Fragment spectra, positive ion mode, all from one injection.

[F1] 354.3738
mz:81.071, intensity:2, annotation:C6H9+
mz:83.002, intensity:1
mz:83.087, intensity:1, annotation:C6H11+
mz:85.102, intensity:1, annotation:C6H13+
mz:87.046, intensity:1
mz:88.077, intensity:1, annotation:C4H10NO+
mz:88.113, intensity:1
mz:95.087, intensity:1, annotation:C7H11+
mz:97.102, intensity:2, annotation:C7H13+
mz:109.102, intensity:1, annotation:C8H13+
mz:226.771, intensity:1
mz:284.295, intensity:13, annotation:C18H38NO+
mz:285.302, intensity:2
mz:339.331, intensity:2
mz:354.373, intensity:100, annotation:C23H48NO+ precursor
ID: Likely amylamine-C18:0, CCCCCCCCCCCCCCCCCC(=O)NCCCCC or a close isomer (C23H47NO, [M+H]+). Likely class: Fatty Acyls. It comes off at 383 s.
Ranked candidates for C23H47NO [M+H]+: amylamine-C18:0, CCCCCCCCCCCCCCCCCC(=O)NCCCCC 0.05; CCCCCCCCCCCCCCCCCC(=O)NCC(C)CC (in silico) 0.05; N-(3-methylbutyl)octadecanamide, CCCCCCCCCCCCCCCCCC(=O)NCCC(C)C 0.04; something else 0.86

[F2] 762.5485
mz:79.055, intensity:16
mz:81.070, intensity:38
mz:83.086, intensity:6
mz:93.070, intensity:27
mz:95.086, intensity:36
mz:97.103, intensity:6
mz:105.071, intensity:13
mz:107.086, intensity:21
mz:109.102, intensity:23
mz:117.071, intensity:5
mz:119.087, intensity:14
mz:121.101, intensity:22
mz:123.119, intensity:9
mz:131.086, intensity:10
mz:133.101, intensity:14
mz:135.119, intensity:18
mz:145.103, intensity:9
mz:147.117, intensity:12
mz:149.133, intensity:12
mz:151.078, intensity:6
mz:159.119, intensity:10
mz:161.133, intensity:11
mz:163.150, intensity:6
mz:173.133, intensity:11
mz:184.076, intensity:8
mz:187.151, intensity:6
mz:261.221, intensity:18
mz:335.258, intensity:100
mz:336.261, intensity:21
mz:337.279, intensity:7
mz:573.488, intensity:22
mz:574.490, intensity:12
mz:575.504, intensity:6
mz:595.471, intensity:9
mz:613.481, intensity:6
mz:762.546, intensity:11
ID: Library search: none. Formula: undetermined. Fragments with one fitting formula: 173.133 C13H17+, 161.133 C12H17+, 149.133 C11H17+, 147.117 C11H15+, 133.101 C10H13+, 131.086 C10H11+, 121.101 C9H13+, 109.102 C8H13+, 107.086 C8H11+, 95.086 C7H11+, 93.070 C7H9+, 83.086 C6H11+, 81.070 C6H9+, 79.055 C6H7+. It comes off at 383 s.

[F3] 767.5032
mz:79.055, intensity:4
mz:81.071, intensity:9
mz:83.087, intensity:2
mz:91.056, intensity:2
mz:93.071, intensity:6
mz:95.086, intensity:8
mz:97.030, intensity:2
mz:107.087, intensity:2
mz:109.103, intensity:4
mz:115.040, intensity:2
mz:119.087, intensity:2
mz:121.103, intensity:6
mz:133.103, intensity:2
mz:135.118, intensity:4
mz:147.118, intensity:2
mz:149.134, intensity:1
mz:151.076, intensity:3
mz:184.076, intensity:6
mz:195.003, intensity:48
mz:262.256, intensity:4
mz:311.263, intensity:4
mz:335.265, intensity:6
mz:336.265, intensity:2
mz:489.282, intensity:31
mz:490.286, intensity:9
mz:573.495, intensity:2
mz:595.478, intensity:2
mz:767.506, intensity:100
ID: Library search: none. Formula: undetermined. Fragments with one fitting formula: 151.076 C9H11O2+, 95.086 C7H11+, 81.071 C6H9+. It comes off at 384 s.

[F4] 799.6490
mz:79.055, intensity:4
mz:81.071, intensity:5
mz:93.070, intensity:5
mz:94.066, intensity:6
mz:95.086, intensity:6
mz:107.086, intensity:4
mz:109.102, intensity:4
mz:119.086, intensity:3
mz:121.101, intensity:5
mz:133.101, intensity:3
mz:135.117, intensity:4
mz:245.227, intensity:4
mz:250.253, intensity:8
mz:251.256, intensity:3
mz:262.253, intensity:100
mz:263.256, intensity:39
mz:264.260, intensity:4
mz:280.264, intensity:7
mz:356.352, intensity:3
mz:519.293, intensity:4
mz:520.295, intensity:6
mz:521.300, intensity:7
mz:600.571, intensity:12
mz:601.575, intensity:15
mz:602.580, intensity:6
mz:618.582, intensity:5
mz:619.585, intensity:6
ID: Ion formula probably C46H88NO9+. What was isolated is the M+1 isotope of that ion. It comes off at 385 s.

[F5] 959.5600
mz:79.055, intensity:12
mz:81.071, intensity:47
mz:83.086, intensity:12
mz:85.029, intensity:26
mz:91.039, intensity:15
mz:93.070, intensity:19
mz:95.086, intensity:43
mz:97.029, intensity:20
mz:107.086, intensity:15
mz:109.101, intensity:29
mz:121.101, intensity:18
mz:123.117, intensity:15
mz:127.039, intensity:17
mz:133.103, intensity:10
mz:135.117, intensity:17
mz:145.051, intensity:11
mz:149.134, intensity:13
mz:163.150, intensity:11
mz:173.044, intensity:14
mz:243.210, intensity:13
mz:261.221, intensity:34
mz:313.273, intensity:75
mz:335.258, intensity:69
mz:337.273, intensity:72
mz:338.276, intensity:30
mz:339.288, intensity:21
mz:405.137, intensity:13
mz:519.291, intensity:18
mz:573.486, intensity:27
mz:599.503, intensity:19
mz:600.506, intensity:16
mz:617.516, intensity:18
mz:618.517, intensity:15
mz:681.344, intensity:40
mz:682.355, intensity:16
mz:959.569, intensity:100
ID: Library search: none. Formula: undetermined. Fragments with one fitting formula: 145.051 C7H5N4+, 135.117 C10H15+, 127.039 C6H7O3+, 123.117 C9H15+, 121.101 C9H13+, 109.101 C8H13+, 107.086 C8H11+, 97.029 C5H5O2+, 95.086 C7H11+, 93.070 C7H9+, 91.039 C3H7O3+, 85.029 C4H5O2+, 83.086 C6H11+, 81.071 C6H9+, 79.055 C6H7+. It comes off at 385 s.

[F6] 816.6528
mz:79.056, intensity:7
mz:81.070, intensity:30, annotation:C6H9+
mz:83.087, intensity:7
mz:91.055, intensity:6, annotation:C7H7+
mz:93.070, intensity:18, annotation:C7H9+
mz:95.086, intensity:31, annotation:C7H11+
mz:105.070, intensity:13, annotation:C8H9+
mz:107.086, intensity:21, annotation:C8H11+
mz:109.101, intensity:22, annotation:C8H13+
mz:119.086, intensity:13, annotation:C9H11+
mz:121.101, intensity:21, annotation:C9H13+
mz:123.082, intensity:7
mz:123.117, intensity:11, annotation:C9H15+
mz:133.103, intensity:9
mz:135.117, intensity:17, annotation:C10H15+
mz:145.103, intensity:7
mz:147.117, intensity:11, annotation:C11H15+
mz:149.134, intensity:6
mz:151.075, intensity:100, annotation:C9H11O2+
mz:152.081, intensity:8
mz:159.119, intensity:11
mz:161.135, intensity:8
mz:163.149, intensity:6, annotation:C12H19+
mz:173.134, intensity:6
mz:175.150, intensity:7
mz:189.092, intensity:3
mz:191.107, intensity:12, annotation:C12H15O2+
mz:205.125, intensity:8
mz:262.253, intensity:13, annotation:C18H32N+
mz:280.267, intensity:10
mz:508.208, intensity:12
mz:591.507, intensity:7
mz:636.594, intensity:18, annotation:C40H78NO4+
mz:637.599, intensity:11
ID: Tentatively the lipid HexCer 40:1;O4 (C46H89NO10, [M+H]+). A better scan would help confirm this. It comes off at 385 s.

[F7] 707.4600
mz:81.071, intensity:23, annotation:C6H9+
mz:83.087, intensity:10
mz:85.102, intensity:3
mz:93.071, intensity:12
mz:95.087, intensity:15
mz:107.087, intensity:4
mz:109.103, intensity:14
mz:121.103, intensity:11
mz:123.118, intensity:5
mz:133.102, intensity:3
mz:134.982, intensity:100, annotation:CH5NaO4P+
mz:135.118, intensity:5
mz:173.135, intensity:4
mz:184.075, intensity:4
mz:439.206, intensity:21
mz:440.213, intensity:4
mz:451.227, intensity:4
mz:495.266, intensity:45
mz:496.273, intensity:5
mz:551.330, intensity:64
mz:552.343, intensity:17
mz:556.081, intensity:4
mz:573.502, intensity:18
mz:574.499, intensity:6
mz:575.512, intensity:4
mz:577.531, intensity:6
mz:578.532, intensity:5
mz:595.469, intensity:85
mz:596.472, intensity:38
mz:597.485, intensity:21, annotation:C37H66NaO4+
mz:607.391, intensity:48
mz:608.399, intensity:22
mz:647.431, intensity:4
mz:663.453, intensity:66
mz:664.458, intensity:29
mz:707.464, intensity:41, annotation:C38H69NaO8P+ precursor
ID: Ion formula probably C38H69NaO8P+. A better scan would help confirm this. It comes off at 386 s.
Ranked candidates for C38H69O8P [M+Na]+: CCC=CCC=CCC=CCCCCCCCC(=O)OC(COC(=O)CCCCCCCCCCCCCCC)COP(=O)(O)OC 0.12; CCCC=CCC=CCCCCCCCC(=O)OC(COC(=O)CCCCCCCC=CCCCCCCCC)COP(=O)(O)OC 0.04; CCC=CCC=CCC=CCCCCCCCCCC(=O)OC(COC(=O)CCCCCCCCCCCCC)COP(=O)(O)OC 0.04; something else 0.80

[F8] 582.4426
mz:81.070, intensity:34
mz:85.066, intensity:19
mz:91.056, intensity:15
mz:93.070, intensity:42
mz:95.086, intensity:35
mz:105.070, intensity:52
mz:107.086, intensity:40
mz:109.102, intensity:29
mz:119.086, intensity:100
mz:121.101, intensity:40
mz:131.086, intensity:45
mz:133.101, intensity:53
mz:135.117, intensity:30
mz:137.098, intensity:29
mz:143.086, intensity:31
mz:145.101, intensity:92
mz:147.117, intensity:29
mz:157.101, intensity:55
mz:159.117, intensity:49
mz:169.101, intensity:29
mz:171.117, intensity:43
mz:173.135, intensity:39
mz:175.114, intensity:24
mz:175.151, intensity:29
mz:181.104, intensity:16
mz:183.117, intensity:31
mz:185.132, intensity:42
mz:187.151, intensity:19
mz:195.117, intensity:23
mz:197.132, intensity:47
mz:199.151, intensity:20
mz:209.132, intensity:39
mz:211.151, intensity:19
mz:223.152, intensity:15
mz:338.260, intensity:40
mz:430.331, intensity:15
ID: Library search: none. Candidate ion formulas, none certain: C39H56N3O+ (score 0.16, explains 95%). Fragments with one fitting formula: 171.117 C13H15+, 169.101 C13H13+, 159.117 C12H15+, 157.101 C12H13+, 147.117 C11H15+, 145.101 C11H13+, 143.086 C11H11+, 135.117 C10H15+, 133.101 C10H13+, 131.086 C10H11+, 121.101 C9H13+, 119.086 C9H11+, 109.102 C8H13+, 107.086 C8H11+, 105.070 C8H9+, 95.086 C7H11+, 93.070 C7H9+, 81.070 C6H9+. It comes off at 391 s.

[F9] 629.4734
mz:75.045, intensity:1, annotation:C3H7O2+
mz:81.071, intensity:2, annotation:C6H9+
mz:83.087, intensity:2
mz:95.087, intensity:6
mz:97.102, intensity:1, annotation:C7H13+
mz:105.071, intensity:1
mz:107.087, intensity:1, annotation:C8H11+
mz:109.103, intensity:1
mz:147.119, intensity:2
mz:167.057, intensity:1
mz:191.181, intensity:1
mz:299.199, intensity:1, annotation:C18H28NaO2+
mz:313.278, intensity:2
mz:317.208, intensity:10, annotation:C18H30NaO3+
mz:318.215, intensity:2
mz:327.941, intensity:1
mz:373.235, intensity:11, annotation:C21H34NaO4+
mz:374.239, intensity:1
mz:517.396, intensity:2
mz:629.474, intensity:100, annotation:C37H66NaO6+ precursor
ID: Ion formula probably C37H66NaO6+. It comes off at 393 s.

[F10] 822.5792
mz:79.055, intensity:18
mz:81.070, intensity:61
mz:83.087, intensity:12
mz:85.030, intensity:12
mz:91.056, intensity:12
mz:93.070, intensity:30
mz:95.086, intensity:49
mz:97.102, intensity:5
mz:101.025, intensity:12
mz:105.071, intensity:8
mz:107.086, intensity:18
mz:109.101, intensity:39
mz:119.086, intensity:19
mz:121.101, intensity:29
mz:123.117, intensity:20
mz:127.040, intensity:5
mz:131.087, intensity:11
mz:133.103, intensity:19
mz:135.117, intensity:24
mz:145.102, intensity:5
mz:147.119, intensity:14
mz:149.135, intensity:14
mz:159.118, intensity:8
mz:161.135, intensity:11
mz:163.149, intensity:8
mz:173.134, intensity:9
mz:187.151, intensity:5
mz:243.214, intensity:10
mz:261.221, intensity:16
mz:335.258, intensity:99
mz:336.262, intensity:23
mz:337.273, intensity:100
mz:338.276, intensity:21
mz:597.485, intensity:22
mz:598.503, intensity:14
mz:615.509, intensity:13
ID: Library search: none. Formula: undetermined. Fragments with one fitting formula: 135.117 C10H15+, 123.117 C9H15+, 121.101 C9H13+, 119.086 C9H11+, 109.101 C8H13+, 107.086 C8H11+, 95.086 C7H11+, 93.070 C7H9+, 81.070 C6H9+, 79.055 C6H7+. It comes off at 394 s.

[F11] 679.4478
mz:184.073, intensity:11
mz:327.084, intensity:15
mz:339.078, intensity:16, annotation:C19H16O4P+
mz:381.125, intensity:26, annotation:C22H22O4P+
mz:382.130, intensity:4
mz:383.141, intensity:21, annotation:C22H24O4P+
mz:384.150, intensity:6
mz:395.141, intensity:14, annotation:C23H24O4P+
mz:437.187, intensity:55, annotation:C26H30O4P+
mz:438.191, intensity:22
mz:439.203, intensity:29, annotation:C26H32O4P+
mz:440.214, intensity:6
mz:451.211, intensity:6
mz:493.250, intensity:89, annotation:C30H38O4P+
mz:494.254, intensity:33
mz:495.264, intensity:36
mz:496.278, intensity:12
mz:507.269, intensity:4
mz:511.268, intensity:4
mz:549.313, intensity:100, annotation:C34H46O4P+
mz:550.316, intensity:45
mz:551.327, intensity:22, annotation:C34H48O4P+
mz:552.341, intensity:6
mz:605.375, intensity:83, annotation:C38H54O4P+
mz:606.379, intensity:43
mz:607.386, intensity:20
mz:623.392, intensity:5
mz:661.438, intensity:86, annotation:C42H62O4P+
mz:662.442, intensity:52
mz:663.450, intensity:14
mz:679.445, intensity:17, annotation:C42H64O5P+ precursor
ID: Ion C42H64O5P+, likely [M+H]+ of C42H63O5P; structure open. A better scan would help confirm this. It comes off at 394 s.

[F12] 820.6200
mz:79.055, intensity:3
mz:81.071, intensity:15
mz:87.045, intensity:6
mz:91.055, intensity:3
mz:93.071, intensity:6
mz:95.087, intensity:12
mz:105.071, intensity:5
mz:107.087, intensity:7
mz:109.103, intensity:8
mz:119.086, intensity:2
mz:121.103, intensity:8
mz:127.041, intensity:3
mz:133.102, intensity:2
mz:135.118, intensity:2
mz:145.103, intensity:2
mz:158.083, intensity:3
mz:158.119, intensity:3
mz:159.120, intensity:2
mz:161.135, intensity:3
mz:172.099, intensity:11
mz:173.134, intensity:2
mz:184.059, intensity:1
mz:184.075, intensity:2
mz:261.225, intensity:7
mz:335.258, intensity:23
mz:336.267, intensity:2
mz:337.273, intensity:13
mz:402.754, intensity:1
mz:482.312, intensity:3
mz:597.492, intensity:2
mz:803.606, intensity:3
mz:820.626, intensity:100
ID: Ion formula probably C48H87NO7P+. A better scan would help confirm this. It comes off at 396 s.

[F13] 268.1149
mz:81.071, intensity:6, annotation:C6H9+
mz:87.045, intensity:47, annotation:C4H7O2+
mz:98.986, intensity:11
mz:101.060, intensity:52, annotation:C5H9O2+
mz:172.097, intensity:70, annotation:C8H14NO3+
mz:173.102, intensity:7
mz:186.112, intensity:100, annotation:C9H16NO3+
mz:187.119, intensity:8
mz:208.097, intensity:7, annotation:C11H14NO3+
ID: Ion formula probably C11H19NNaO5+. Another ion of the same compound would help confirm this. It comes off at 397 s.

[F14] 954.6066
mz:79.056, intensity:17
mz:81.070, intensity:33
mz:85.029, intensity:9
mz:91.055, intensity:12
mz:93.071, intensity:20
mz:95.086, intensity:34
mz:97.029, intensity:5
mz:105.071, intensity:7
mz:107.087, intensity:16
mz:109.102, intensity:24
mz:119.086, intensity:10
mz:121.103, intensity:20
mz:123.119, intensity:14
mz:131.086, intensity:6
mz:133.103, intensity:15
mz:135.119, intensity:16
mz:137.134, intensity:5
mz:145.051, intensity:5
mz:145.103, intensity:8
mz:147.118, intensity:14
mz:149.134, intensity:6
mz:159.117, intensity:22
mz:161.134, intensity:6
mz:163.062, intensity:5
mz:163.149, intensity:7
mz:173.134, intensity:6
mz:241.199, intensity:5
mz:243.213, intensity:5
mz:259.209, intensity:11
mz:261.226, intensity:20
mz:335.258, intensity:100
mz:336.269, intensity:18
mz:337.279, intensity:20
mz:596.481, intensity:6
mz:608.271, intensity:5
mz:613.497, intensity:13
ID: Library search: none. Formula: undetermined. Fragments with one fitting formula: 159.117 C12H15+, 131.086 C10H11+, 119.086 C9H11+, 109.102 C8H13+, 95.086 C7H11+, 81.070 C6H9+. It comes off at 397 s.

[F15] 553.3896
mz:263.198, intensity:5, annotation:C15H28NaO2+
mz:313.180, intensity:100, annotation:C15H30NaO3S+
mz:314.184, intensity:21
mz:315.177, intensity:4
mz:553.389, intensity:47, annotation:C30H58NaO5S+ precursor
ID: Ion C30H58NaO5S+, likely [M+Na]+ of C30H58O5S; structure open. It comes off at 398 s.
Ranked candidates for C30H58O5S [M+Na]+: Didodecyl 3,3'-sulphinylbispropionate, CCCCCCCCCCCCOC(=O)CC[S+]([O-])CCC(=O)OCCCCCCCCCCCC 0.37; something else 0.63

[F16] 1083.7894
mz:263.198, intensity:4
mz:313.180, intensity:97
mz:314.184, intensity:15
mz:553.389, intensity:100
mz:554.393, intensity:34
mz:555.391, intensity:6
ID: Composition C60H116NaO10S2+; not identified further. Another ion of the same compound would help confirm this. Much of the strong signal is not assigned to this ion. It comes off at 398 s.

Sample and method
Source: Zea mays
Mass spectrometer: Q-Exactive
Study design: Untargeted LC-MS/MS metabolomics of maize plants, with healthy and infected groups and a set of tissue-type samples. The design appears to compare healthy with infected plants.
Health: healthy
Method: Q-Exactive LC-MS/MS
Study: 3D-Maize I
Keywords: Maize, Metabolomics, LC-MS/MS
MassIVE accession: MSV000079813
